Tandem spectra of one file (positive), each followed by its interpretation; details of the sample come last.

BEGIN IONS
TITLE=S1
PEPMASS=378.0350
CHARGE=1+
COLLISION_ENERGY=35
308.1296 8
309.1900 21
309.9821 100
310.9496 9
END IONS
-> Reads as inorganic or metal-containing ion. It comes off at 39 s.

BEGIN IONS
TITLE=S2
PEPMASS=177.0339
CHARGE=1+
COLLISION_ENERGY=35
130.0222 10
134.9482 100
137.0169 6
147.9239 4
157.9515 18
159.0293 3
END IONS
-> Reads as inorganic or metal-containing ion. It comes off at 39 s.

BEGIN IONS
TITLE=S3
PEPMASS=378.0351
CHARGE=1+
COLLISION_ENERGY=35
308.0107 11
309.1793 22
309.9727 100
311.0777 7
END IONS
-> Reads as inorganic or metal-containing ion. A better scan would help confirm this. It comes off at 41 s.

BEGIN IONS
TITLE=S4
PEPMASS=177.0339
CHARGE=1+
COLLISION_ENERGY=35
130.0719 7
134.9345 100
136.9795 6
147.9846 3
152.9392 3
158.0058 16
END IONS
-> Reads as inorganic or metal-containing ion. A better scan would help confirm this. It comes off at 41 s.

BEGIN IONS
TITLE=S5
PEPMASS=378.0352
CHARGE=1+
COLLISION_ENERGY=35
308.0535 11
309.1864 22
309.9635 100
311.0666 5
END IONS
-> Reads as inorganic or metal-containing ion. A better scan would help confirm this. It comes off at 43 s.

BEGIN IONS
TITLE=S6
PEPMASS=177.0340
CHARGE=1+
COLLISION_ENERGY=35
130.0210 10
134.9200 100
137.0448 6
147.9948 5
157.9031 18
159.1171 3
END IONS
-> Reads as inorganic or metal-containing ion. A better scan would help confirm this. It comes off at 43 s.

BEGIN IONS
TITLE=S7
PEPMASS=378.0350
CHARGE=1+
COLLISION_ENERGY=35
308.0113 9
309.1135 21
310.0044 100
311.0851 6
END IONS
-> Reads as inorganic or metal-containing ion. A better scan would help confirm this. It comes off at 45 s.

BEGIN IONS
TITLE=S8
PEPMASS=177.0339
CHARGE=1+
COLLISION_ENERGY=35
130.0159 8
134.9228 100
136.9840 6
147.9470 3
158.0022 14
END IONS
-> Reads as inorganic or metal-containing ion. A better scan would help confirm this. It comes off at 45 s.

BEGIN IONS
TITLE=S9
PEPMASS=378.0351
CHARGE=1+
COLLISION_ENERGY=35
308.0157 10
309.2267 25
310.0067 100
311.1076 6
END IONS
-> Reads as inorganic or metal-containing ion. A better scan would help confirm this. It comes off at 47 s.

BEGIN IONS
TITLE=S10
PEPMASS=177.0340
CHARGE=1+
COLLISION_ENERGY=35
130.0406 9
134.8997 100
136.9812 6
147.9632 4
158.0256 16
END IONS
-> Reads as inorganic or metal-containing ion. A better scan would help confirm this. It comes off at 47 s.

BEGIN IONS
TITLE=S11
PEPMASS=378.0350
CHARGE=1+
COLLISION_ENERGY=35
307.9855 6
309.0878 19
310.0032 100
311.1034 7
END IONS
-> Reads as inorganic or metal-containing ion. A better scan would help confirm this. It comes off at 49 s.

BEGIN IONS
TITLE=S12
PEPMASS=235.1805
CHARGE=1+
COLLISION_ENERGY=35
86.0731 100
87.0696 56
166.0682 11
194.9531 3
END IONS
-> Best ion formula, uncertain: C14H23N2O+. It comes off at 50 s.

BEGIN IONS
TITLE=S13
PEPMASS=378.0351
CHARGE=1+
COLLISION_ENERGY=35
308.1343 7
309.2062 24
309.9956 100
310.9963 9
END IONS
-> Reads as inorganic or metal-containing ion. A better scan would help confirm this. It comes off at 51 s.

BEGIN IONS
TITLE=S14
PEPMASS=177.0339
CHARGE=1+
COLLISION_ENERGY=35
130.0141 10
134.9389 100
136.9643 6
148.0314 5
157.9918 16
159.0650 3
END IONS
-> Reads as inorganic or metal-containing ion. It comes off at 51 s.

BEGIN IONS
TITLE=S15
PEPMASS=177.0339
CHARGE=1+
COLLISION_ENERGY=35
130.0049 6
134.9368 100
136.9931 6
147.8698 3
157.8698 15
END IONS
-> Reads as inorganic or metal-containing ion. A better scan would help confirm this. It comes off at 53 s.

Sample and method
Listed for the study as a whole: Jatropha curcas, blank sample
Acquired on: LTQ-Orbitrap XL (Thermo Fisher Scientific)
Sample metadata: tissue: fruit; organism: Jatropha curcas; isolate: KDRI2022_SE15_JC0003; dev stage: stage 3
Project: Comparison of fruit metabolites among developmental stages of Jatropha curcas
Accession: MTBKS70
